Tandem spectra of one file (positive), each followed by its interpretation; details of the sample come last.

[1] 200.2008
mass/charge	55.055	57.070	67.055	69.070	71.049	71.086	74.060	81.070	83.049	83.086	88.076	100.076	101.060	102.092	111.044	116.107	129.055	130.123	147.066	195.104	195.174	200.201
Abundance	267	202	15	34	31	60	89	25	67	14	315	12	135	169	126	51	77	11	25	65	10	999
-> Main product ions: 88.076 C4H10NO+, 57.070 C4H9+, 55.055 C4H7+. [M+H]+ of C12H25NO; probably Dodecanamide, CCCCCCCCCCCC(N)=O or a near isomer. Likely class: Fatty Acyls.
Chance of each structure for C12H25NO [M+H]+: 0.72 Dodecanamide, CCCCCCCCCCCC(N)=O | 0.28 none of these

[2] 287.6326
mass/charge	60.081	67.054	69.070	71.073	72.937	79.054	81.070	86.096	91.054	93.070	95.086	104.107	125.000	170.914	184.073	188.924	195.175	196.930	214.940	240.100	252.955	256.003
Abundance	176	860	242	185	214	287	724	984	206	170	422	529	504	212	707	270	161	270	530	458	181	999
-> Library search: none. Formula: undetermined. Low-mass fragments fit 86.096 C5H12N+, 81.070 C6H9+, 79.054 C6H7+, 69.070 C5H9+, 67.054 C5H7+, 60.081 C3H10N+.

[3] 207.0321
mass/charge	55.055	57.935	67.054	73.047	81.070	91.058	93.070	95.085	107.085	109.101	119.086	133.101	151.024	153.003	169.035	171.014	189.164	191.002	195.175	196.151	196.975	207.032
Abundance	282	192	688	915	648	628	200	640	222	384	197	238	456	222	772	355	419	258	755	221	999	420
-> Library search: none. Formula: undetermined. Low-mass fragments fit 81.070 C6H9+, 67.054 C5H7+, 55.055 C4H7+.

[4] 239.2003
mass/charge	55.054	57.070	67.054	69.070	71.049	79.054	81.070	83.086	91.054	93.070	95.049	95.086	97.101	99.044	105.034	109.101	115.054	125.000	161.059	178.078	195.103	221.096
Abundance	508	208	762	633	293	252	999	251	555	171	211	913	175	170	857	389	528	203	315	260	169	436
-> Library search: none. Formula: undetermined. Low-mass fragments fit 109.101 C8H13+, 95.086 C7H11+, 81.070 C6H9+, 79.054 C6H7+, 71.049 C4H7O+, 69.070 C5H9+, 67.054 C5H7+, 55.054 C4H7+.

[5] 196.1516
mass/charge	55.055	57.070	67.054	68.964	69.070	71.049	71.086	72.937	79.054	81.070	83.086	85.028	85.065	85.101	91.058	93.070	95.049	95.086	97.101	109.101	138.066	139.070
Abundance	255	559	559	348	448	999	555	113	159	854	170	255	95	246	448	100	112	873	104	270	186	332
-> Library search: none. Formula: undetermined.

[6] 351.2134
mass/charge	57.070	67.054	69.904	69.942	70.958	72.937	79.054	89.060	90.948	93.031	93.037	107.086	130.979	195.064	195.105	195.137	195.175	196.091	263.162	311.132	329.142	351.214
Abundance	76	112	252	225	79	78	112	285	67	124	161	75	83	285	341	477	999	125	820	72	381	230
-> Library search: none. Formula: undetermined. Low-mass fragments fit 107.086 C8H11+, 89.060 C4H9O2+, 79.054 C6H7+, 67.054 C5H7+, 57.070 C4H9+. Commonly read as 89.060 (polyethylene glycol unit), though other structures fit.

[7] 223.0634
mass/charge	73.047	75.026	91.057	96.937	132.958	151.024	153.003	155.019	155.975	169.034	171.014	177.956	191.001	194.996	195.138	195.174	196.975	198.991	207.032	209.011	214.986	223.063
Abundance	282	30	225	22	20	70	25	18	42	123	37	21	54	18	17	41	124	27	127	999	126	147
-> Reads as metal adduct ion.

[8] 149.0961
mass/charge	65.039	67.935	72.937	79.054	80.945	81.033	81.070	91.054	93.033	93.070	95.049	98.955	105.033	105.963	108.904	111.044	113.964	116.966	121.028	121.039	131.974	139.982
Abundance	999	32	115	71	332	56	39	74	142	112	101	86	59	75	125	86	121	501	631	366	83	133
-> Fragment formulas: 95.049 C6H7O+, 93.070 C7H9+, 93.033 C6H5O+, 91.054 C7H7+, 79.054 C6H7+, 65.039 C5H5+. Tentative composition C10H13O+. Much of the strong signal is not assigned to this ion.

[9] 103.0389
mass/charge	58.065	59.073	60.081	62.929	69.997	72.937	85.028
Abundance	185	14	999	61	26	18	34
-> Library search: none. Formula: undetermined.

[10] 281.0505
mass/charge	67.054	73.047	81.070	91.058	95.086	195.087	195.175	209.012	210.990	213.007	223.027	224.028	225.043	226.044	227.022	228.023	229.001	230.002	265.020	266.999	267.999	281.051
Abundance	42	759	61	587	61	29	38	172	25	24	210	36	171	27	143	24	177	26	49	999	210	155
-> Reads as siloxane background ion.

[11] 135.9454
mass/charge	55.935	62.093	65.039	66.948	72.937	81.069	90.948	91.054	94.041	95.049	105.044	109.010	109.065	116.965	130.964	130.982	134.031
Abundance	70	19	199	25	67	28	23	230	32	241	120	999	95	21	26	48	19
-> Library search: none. Formula: undetermined.

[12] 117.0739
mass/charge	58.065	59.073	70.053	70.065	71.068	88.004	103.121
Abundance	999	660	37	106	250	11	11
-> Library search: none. Formula: undetermined. Mass differences fit CH2O2 to 71.068.

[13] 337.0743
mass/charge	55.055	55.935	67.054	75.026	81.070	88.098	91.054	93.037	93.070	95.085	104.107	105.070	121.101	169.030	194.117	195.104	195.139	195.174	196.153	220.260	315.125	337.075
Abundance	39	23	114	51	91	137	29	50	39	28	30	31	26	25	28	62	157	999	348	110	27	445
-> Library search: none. Formula: undetermined. Low-mass fragments fit 81.070 C6H9+, 67.054 C5H7+.

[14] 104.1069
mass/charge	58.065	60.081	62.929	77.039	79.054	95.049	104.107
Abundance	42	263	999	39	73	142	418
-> Tentative composition C5H14NO+. The call may need more than this one scan. Much of the strong signal is not assigned to this ion.

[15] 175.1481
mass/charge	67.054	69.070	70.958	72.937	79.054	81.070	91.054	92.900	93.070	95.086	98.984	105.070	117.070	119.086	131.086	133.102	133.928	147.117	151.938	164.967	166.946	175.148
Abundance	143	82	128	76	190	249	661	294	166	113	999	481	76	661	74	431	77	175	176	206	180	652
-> Assigned ions: 119.086 C9H11+, 91.054 C7H7+. Ion formula C13H19+; adduct and structure open.
Chance of each structure for C13H20O [M+H-H2O]+: 0.10 Ionone, CC(=O)C=CC1C(C)=CCCC1(C)C | 0.06 2,4,7-Tridecatrienal, CCCCCC=CCC=CC=CC=O | 0.04 CCC=CC=CC=CC=CC(O)CC (in silico) | 0.04 6-prop-1-en-2-yl-2,3,4,4a,5,6,7,8-octahydronaphthalen-2-ol, C=C(C)C1CCC2=CC(O)CCC2C1 | 0.03 C=CC=CCC(O)C=CC=CCCC (in silico) | 0.73 none of these

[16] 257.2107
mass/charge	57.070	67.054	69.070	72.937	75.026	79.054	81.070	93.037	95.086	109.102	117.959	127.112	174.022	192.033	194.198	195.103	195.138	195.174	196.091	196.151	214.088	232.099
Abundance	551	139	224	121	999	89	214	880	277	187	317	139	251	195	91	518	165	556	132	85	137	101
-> Tentative composition C15H29O3+. Much of the strong signal is not assigned to this ion.

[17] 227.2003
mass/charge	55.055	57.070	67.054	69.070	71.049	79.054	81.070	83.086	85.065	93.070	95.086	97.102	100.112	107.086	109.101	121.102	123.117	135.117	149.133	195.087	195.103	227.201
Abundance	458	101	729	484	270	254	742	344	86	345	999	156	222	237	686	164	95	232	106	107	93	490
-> Fragments: 109.101 C8H13+, 95.086 C7H11+, 81.070 C6H9+, 67.054 C5H7+. C14H27O2+; most likely C14H26O2 as [M+H]+. No structure assigned.
Chance of each structure for C14H26O2 [M+H]+: 0.06 oxacyclopentadecan-8-one, O=C1CCCCCCCOCCCCCC1 | 0.05 14-hydroxytetradec-9-en-2-one, CC(=O)CCCCCCC=CCCCCO | 0.04 tetradeca-5,9-diene-1,14-diol, OCCCCC=CCCC=CCCCCO | 0.85 none of these

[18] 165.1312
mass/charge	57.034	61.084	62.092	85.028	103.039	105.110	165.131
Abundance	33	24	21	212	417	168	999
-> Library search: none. Formula: undetermined. Mass differences fit C2H4O2 to 105.110.

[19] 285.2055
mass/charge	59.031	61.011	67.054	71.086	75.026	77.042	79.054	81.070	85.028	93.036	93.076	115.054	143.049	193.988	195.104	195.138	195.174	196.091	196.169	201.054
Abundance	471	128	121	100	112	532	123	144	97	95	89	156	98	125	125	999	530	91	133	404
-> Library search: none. Formula: undetermined. Low-mass fragments fit 85.028 C4H5O2+, 81.070 C6H9+, 79.054 C6H7+, 71.086 C5H11+, 67.054 C5H7+.

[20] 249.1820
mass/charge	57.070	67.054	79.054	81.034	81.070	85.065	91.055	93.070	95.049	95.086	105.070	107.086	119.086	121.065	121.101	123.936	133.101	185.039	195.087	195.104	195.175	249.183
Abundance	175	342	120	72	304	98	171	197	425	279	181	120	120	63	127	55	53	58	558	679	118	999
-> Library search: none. Formula: undetermined. Low-mass fragments fit 95.086 C7H11+, 85.065 C5H9O+, 81.070 C6H9+, 67.054 C5H7+, 57.070 C4H9+.

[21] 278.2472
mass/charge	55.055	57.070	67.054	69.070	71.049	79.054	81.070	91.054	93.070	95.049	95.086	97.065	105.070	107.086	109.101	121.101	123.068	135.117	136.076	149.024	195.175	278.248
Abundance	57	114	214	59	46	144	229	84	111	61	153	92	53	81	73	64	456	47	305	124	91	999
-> Peaks explained: 136.076 C8H10NO+, 81.070 C6H9+, 67.054 C5H7+. C18H32NO+; most likely C18H31NO as [M+H]+. No structure assigned.
Chance of each structure for C18H31NO [M+H]+: 0.06 CCCCCCCCCCCCc1nc(C)ccc1O (in silico) | 0.04 4-methoxy-N-undecylaniline, CCCCCCCCCCCNc1ccc(OC)cc1 | 0.90 none of these

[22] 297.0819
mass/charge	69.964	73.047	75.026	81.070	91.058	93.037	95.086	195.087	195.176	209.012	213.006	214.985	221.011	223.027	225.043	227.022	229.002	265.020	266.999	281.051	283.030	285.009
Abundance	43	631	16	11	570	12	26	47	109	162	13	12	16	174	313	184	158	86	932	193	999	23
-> Reads as siloxane background ion.
